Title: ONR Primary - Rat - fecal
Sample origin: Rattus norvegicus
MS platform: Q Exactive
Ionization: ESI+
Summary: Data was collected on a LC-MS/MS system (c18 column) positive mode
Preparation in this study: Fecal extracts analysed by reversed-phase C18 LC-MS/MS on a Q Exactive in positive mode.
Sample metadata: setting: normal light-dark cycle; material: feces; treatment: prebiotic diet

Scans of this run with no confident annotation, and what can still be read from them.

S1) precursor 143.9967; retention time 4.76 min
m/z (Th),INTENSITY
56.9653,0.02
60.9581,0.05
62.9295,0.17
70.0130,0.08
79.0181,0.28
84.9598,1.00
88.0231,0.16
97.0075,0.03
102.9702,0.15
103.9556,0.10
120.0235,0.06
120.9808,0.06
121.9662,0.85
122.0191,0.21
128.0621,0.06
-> Reads as inorganic or metal-containing ion. This scan alone may not settle the call. Estimated probability 0.78.

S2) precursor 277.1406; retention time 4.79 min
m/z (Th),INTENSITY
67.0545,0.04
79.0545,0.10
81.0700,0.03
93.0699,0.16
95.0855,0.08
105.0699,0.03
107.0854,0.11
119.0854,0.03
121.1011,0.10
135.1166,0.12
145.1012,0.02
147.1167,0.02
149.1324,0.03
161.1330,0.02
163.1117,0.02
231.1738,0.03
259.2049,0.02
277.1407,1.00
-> C14H22NaO4+; most likely C14H22O4 as [M+Na]+. No structure assigned. Estimated probability 0.87.
Annotated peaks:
67.0545 C5H7+
79.0545 C6H7+
81.0700 C6H9+
93.0699 C7H9+
95.0855 C7H11+
105.0699 C8H9+
107.0854 C8H11+
119.0854 C9H11+
121.1011 C9H13+
135.1166 C10H15+
145.1012 C11H13+
147.1167 C11H15+
149.1324 C11H17+
161.1330 C12H17+
163.1117 C11H15O+
277.1407 precursor

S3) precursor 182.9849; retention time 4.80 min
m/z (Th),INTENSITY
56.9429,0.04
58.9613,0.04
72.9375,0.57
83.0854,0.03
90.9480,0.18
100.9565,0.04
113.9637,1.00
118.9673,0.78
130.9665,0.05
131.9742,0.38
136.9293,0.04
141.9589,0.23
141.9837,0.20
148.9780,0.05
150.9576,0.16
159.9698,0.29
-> Reads as inorganic or metal-containing ion. Estimated probability 0.80.

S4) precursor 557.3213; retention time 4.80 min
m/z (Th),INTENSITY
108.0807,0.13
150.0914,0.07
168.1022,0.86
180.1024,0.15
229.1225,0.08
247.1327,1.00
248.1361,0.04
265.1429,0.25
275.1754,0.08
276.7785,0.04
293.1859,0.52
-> Small ions: 150.0914 C9H12NO+, 108.0807 C7H10N+. Tentative formulas, best first: C31H45N2O7+ (score 0.47, explains 96%). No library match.

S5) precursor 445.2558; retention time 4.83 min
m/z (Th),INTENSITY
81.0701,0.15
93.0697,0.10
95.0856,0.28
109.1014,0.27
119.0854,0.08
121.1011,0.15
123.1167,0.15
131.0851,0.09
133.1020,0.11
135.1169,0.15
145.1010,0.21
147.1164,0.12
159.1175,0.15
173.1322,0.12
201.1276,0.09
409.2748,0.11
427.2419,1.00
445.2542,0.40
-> C24H38NaO6+; most likely C24H38O6 as [M+Na]+. No structure assigned. Estimated probability 0.80.
Annotated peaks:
81.0701 C6H9+
93.0697 C7H9+
95.0856 C7H11+
109.1014 C8H13+
119.0854 C9H11+
121.1011 C9H13+
123.1167 C9H15+
131.0851 C10H11+
133.1020 C10H13+
135.1169 C10H15+
145.1010 C11H13+
147.1164 C11H15+
159.1175 C12H15+
173.1322 C13H17+
201.1276 C14H17O+
445.2542 precursor

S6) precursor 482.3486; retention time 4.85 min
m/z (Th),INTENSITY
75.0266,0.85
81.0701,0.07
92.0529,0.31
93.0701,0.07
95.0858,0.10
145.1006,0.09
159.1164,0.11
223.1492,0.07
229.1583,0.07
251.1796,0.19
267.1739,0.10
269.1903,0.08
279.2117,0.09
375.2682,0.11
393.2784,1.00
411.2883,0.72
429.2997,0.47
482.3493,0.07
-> Small ions: 159.1164 C12H15+, 145.1006 C11H13+, 95.0858 C7H11+, 93.0701 C7H9+, 81.0701 C6H9+. No formula scored well. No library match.

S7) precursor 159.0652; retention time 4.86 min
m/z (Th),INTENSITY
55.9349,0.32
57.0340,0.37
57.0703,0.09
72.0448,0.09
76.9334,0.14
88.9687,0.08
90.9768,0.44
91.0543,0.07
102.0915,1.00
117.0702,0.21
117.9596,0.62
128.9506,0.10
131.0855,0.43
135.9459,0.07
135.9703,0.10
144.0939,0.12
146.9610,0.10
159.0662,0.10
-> Ion formula probably C7H11O4+. The call may need more than this one scan.

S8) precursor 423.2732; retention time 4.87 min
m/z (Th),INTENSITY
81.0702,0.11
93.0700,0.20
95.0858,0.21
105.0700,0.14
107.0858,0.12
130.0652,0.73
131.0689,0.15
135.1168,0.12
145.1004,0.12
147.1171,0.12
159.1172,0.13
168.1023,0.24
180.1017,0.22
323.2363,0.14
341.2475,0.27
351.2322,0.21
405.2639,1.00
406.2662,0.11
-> C24H39O6+; most likely C24H38O6 as [M+H]+. No structure assigned. This scan alone may not settle the call. Estimated probability 0.86.
Annotated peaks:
81.0702 C6H9+
93.0700 C7H9+
95.0858 C7H11+
105.0700 C8H9+
107.0858 C8H11+
135.1168 C10H15+
145.1004 C11H13+
147.1171 C11H15+
159.1172 C12H15+
323.2363 C23H31O+
341.2475 C23H33O2+ loss of CH6O4
351.2322 C24H31O2+ loss of H8O4
405.2639 C24H37O5+ loss of H2O

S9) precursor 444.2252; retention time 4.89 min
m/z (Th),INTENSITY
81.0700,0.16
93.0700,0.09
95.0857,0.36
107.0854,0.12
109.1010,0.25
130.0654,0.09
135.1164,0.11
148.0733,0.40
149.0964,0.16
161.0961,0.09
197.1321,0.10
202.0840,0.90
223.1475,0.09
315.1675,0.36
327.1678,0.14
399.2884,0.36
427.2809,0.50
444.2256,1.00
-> Ion formula probably C25H31N3NaO3+. This scan alone may not settle the call. Estimated probability 0.85.
Annotated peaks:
81.0700 C6H9+
93.0700 C7H9+
95.0857 C7H11+
107.0854 C8H11+
109.1010 C8H13+
130.0654 C9H8N+
135.1164 C10H15+
148.0733 C7H11NNaO+
149.0964 C10H13O+
161.0961 C11H13O+
197.1321 C15H17+
202.0840 C10H13NNaO2+
223.1475 C17H19+
315.1675 C16H24N2NaO3+
327.1678 C17H24N2NaO3+
444.2256 precursor

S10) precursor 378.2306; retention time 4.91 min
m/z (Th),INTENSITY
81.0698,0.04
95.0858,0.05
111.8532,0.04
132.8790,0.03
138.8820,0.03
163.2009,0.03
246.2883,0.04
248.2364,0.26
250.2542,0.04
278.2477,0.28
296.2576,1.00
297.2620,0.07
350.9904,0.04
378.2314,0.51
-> Tentative formulas, best first: C18H36NO5S+ (score 0.55, explains 66%). The first would be C18H35NO5S as [M+H]+. If C18H36NO5S+: main product ions: 296.2576 C18H34NO2+, 278.2477 C18H32NO+, 250.2542 C17H32N+, 248.2364 C17H30N+, 95.0858 C7H11+, 81.0698 C6H9+. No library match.

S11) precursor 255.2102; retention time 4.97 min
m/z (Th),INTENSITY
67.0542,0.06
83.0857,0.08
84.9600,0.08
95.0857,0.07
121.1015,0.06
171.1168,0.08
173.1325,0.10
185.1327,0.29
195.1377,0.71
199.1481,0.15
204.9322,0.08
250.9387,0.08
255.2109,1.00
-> Ion formula probably C19H27+.

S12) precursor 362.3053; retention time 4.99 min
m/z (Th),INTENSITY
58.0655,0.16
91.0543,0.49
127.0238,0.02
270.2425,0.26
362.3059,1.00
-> Likely C[N+](C)(CCCCCCCCCCCCCC(=O)O)Cc1ccccc1 or a close isomer (C23H40NO2, [M]+). Class: Benzene and substituted derivatives. Estimated probability 0.77.
Annotated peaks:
58.0655 C3H8N+
91.0543 C7H7+
270.2425 C16H32NO2+ loss of C7H8
362.3059 precursor
Chance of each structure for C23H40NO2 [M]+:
0.77 C[N+](C)(CCCCCCCCCCCCCC(=O)O)Cc1ccccc1
0.23 not listed

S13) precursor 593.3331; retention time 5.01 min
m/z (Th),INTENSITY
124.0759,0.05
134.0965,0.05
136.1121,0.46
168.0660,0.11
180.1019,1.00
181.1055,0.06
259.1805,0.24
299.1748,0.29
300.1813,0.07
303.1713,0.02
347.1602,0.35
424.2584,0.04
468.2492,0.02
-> Tentatively Urobilinogen, CCC1=C(C)C(Cc2[nH]c(Cc3[nH]c(CC4NC(=O)C(C)=C4CC)c(C)c3CCC(=O)O)c(CCC(=O)O)c2C)NC1=O (C33H44N4O6, [M+H]+). Class: Tetrapyrroles and derivatives. Estimated probability 0.61.
Annotated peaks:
124.0759 C7H10NO+
134.0965 C9H12N+
136.1121 C9H14N+
168.0660 C8H10NO3+
180.1019 C10H14NO2+
259.1805 C16H23N2O+
299.1748 C18H23N2O2+
300.1813 C15H26NO5+
347.1602 C18H23N2O5+
424.2584 C25H34N3O3+
Chance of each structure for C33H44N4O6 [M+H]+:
0.61 Urobilinogen, CCC1=C(C)C(Cc2[nH]c(Cc3[nH]c(CC4NC(=O)C(C)=C4CC)c(C)c3CCC(=O)O)c(CCC(=O)O)c2C)NC1=O
0.08 CCC1=C(C)C(Cc2[nH]c(Cc3[nH]c(CC4NC(=O)C(CC)=C4C)c(C)c3CCC(=O)O)c(CCC(=O)O)c2C)NC1=O
0.31 not listed

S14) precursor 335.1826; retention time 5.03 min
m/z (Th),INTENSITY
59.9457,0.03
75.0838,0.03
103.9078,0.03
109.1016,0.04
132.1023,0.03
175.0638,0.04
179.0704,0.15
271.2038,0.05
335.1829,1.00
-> Ion formula probably C17H28NaO5+.

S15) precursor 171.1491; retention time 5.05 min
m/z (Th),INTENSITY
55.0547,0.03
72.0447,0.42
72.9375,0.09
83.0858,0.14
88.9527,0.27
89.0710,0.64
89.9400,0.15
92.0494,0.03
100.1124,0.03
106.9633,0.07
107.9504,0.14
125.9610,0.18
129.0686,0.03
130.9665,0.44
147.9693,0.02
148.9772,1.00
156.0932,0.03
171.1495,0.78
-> Ion formula probably C9H19N2O+. Much of the strong signal is not assigned to this ion.

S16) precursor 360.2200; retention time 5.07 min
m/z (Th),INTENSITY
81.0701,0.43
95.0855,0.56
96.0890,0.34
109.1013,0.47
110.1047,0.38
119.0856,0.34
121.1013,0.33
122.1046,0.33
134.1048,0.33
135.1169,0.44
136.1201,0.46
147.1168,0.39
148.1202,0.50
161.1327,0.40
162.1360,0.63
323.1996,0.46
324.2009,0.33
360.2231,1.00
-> Small ions: 161.1327 C12H17+, 147.1168 C11H15+, 135.1169 C10H15+, 121.1013 C9H13+, 119.0856 C9H11+, 109.1013 C8H13+, 95.0855 C7H11+, 81.0701 C6H9+. No formula scored well. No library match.

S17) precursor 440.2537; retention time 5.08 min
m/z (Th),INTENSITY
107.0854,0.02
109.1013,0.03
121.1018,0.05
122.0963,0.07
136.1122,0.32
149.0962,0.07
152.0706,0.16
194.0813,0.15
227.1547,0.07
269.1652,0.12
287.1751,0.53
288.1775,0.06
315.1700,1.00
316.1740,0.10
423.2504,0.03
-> Ion formula probably C25H34N3O4+. The call may need more than this one scan. Estimated probability 0.62.
Annotated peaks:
121.1018 C9H13+
122.0963 C8H12N+
136.1122 C9H14N+
149.0962 C10H13O+
152.0706 C8H10NO2+
194.0813 C10H12NO3+
227.1547 C15H19N2+
269.1652 C17H21N2O+
287.1751 C17H23N2O2+
315.1700 C18H23N2O3+

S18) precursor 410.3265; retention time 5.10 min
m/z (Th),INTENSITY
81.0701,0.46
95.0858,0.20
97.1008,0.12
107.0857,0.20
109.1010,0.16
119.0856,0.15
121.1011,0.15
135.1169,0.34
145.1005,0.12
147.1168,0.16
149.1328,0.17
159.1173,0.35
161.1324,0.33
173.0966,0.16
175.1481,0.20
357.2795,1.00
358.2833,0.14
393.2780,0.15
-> C24H44NO4+; most likely C24H40O4 as [M+NH4]+. No structure assigned. Class: Steroids and steroid derivatives. Estimated probability 0.90.
Annotated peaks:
81.0701 C6H9+
95.0858 C7H11+
97.1008 C7H13+
107.0857 C8H11+
109.1010 C8H13+
119.0856 C9H11+
121.1011 C9H13+
135.1169 C10H15+
145.1005 C11H13+
147.1168 C11H15+
149.1328 C11H17+
159.1173 C12H15+
161.1324 C12H17+
173.0966 C12H13O+
175.1481 C13H19+
357.2795 C24H37O2+ loss of 2 H2O + NH3
Chance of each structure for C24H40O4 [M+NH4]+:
0.26 Deoxycholic acid, CC(CCC(=O)O)C1CCC2C3CCC4CC(O)CCC4(C)C3CC(O)C12C
0.09 Hyodeoxycholic acid, CC(CCC(=O)O)C1CCC2C3CC(O)C4CC(O)CCC4(C)C3CCC12C
0.05 CC(CCC(=O)O)C1CCC2C3CCC4CC(O)CCC4(C)C3C(O)CC12C
0.04 Avideoxycholic acid, CC(CCC(=O)O)C1C(O)CC2C3CCC4CC(O)CCC4(C)C3CCC21C
0.03 1beta,3alpha-Dihydroxy-5beta-cholan-24-oic Acid, CC(CCC(=O)O)C1CCC2C3CCC4CC(O)CC(O)C4(C)C3CCC12C
0.53 not listed

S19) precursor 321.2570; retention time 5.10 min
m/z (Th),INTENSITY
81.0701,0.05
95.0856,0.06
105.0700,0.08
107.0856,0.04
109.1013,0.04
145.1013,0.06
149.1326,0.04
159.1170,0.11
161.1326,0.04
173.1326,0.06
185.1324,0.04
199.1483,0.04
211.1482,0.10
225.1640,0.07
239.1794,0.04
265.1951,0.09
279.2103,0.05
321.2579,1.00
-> Ion formula probably C24H33+. This scan alone may not settle the call. Estimated probability 0.85.
Annotated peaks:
81.0701 C6H9+
95.0856 C7H11+
105.0700 C8H9+
107.0856 C8H11+
109.1013 C8H13+
145.1013 C11H13+
149.1326 C11H17+
159.1170 C12H15+
161.1326 C12H17+
173.1326 C13H17+
185.1324 C14H17+
199.1483 C15H19+
211.1482 C16H19+
225.1640 C17H21+ loss of C7H12
239.1794 C18H23+ loss of C6H10
265.1951 C20H25+ loss of C4H8
279.2103 C21H27+ loss of C3H6
321.2579 precursor
Chance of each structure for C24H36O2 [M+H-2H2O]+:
0.26 CC12CCC(O)CC1=CC(O)C1C2CCC2(C)C(C3=CCCC3)CCC12
0.05 CC#CC(C)(O)C1CCC2C3CC=C4CC(O)CCC4(C)C3CCC21C
0.05 CC12CCC(C3=CCCC3)CC1=CC(O)C1C2CCC2(C)C(O)CCC12
0.03 C=CCC1(O)CC2C3CC=C4CC(O)CCC4(C)C3CCC2(C)C1=CC
0.61 not listed

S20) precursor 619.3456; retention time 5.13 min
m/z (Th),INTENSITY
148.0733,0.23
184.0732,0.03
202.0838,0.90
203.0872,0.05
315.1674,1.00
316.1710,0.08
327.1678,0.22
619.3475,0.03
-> Likely Stercobilinogen, CCC1C(=O)NC(Cc2[nH]c(Cc3[nH]c(CC4NC(=O)C(C)C4CC)c(C)c3CCC(=O)O)c(CCC(=O)O)c2C)C1C (C33H48N4O6, [M+Na]+). Estimated probability 0.77.
Annotated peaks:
148.0733 C7H11NNaO+
202.0838 C10H13NNaO2+
619.3475 precursor
Chance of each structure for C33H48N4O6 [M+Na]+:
0.77 Stercobilinogen, CCC1C(=O)NC(Cc2[nH]c(Cc3[nH]c(CC4NC(=O)C(C)C4CC)c(C)c3CCC(=O)O)c(CCC(=O)O)c2C)C1C
0.23 not listed

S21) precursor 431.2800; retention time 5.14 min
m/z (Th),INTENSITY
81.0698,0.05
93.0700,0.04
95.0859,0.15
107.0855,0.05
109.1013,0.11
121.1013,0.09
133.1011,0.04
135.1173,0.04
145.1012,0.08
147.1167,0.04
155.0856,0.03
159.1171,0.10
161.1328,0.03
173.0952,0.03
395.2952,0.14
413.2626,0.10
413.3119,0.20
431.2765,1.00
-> Small ions: 161.1328 C12H17+, 159.1171 C12H15+, 155.0856 C12H11+, 147.1167 C11H15+, 145.1012 C11H13+, 135.1173 C10H15+, 133.1011 C10H13+, 121.1013 C9H13+, 109.1013 C8H13+, 107.0855 C8H11+, 95.0859 C7H11+, 93.0700 C7H9+, 81.0698 C6H9+. No formula scored well. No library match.

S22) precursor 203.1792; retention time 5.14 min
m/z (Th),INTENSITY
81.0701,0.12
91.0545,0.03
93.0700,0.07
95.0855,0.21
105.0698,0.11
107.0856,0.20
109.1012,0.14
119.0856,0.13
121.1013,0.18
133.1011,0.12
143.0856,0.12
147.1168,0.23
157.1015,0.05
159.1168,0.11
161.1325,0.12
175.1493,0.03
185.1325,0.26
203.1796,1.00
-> The ion is C15H23+. Estimated probability 1.00.
Annotated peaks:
81.0701 C6H9+
91.0545 C7H7+
93.0700 C7H9+
95.0855 C7H11+
105.0698 C8H9+ loss of C7H14
107.0856 C8H11+ loss of C7H12
109.1012 C8H13+ loss of C7H10
119.0856 C9H11+ loss of C6H12
121.1013 C9H13+ loss of C6H10
133.1011 C10H13+ loss of C5H10
147.1168 C11H15+ loss of C4H8
159.1168 C12H15+ loss of C3H8
161.1325 C12H17+ loss of C3H6
203.1796 precursor

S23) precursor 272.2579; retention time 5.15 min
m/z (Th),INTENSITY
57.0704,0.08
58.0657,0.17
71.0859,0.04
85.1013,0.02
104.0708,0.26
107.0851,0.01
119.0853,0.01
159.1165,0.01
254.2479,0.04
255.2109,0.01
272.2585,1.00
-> Likely 2-(Dodecyldimethylammonio)acetate, CCCCCCCCCCCC[N+](C)(C)CC(=O)[O-] or a close isomer (C16H33NO2, [M+H]+). Class: Carboxylic acids and derivatives. Estimated probability 0.82.
Annotated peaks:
57.0704 C4H9+
58.0657 C3H8N+
71.0859 C5H11+
85.1013 C6H13+
104.0708 C4H10NO2+
254.2479 C16H32NO+ loss of H2O
272.2585 precursor
Chance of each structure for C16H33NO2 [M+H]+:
0.82 2-(Dodecyldimethylammonio)acetate, CCCCCCCCCCCC[N+](C)(C)CC(=O)[O-]
0.18 not listed

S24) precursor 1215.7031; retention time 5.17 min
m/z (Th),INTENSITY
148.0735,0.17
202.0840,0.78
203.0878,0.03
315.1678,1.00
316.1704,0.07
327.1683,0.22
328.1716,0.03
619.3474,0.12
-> Ion formula probably C66H96N8NaO12+. Class: Tetrapyrroles and derivatives. Estimated probability 0.88.
Annotated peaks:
148.0735 C7H11NNaO+
Chance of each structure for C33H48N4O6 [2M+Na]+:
0.30 Stercobilinogen, CCC1C(=O)NC(Cc2[nH]c(Cc3[nH]c(CC4NC(=O)C(C)C4CC)c(C)c3CCC(=O)O)c(CCC(=O)O)c2C)C1C
0.70 not listed

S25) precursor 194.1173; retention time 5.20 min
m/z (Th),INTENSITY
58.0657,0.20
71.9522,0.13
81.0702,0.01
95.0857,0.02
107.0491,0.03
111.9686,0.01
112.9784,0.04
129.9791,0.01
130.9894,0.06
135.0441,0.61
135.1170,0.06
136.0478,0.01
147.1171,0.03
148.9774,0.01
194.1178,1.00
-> C11H16NO2+; most likely C11H16NO2 as [M]+. No structure assigned. Estimated probability 0.80.
Annotated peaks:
58.0657 C3H8N+
107.0491 C7H7O+ loss of C4H9NO
135.0441 C8H7O2+ loss of C3H9N
135.1170 C10H15+ loss of CHNO2
194.1178 precursor
Chance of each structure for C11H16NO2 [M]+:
0.48 (4-carboxyphenyl)methyl-trimethylazanium, C[N+](C)(C)Cc1ccc(C(=O)O)cc1
0.03 (3-carboxyphenyl)methyl-trimethylazanium, C[N+](C)(C)Cc1cccc(C(=O)O)c1
0.49 not listed
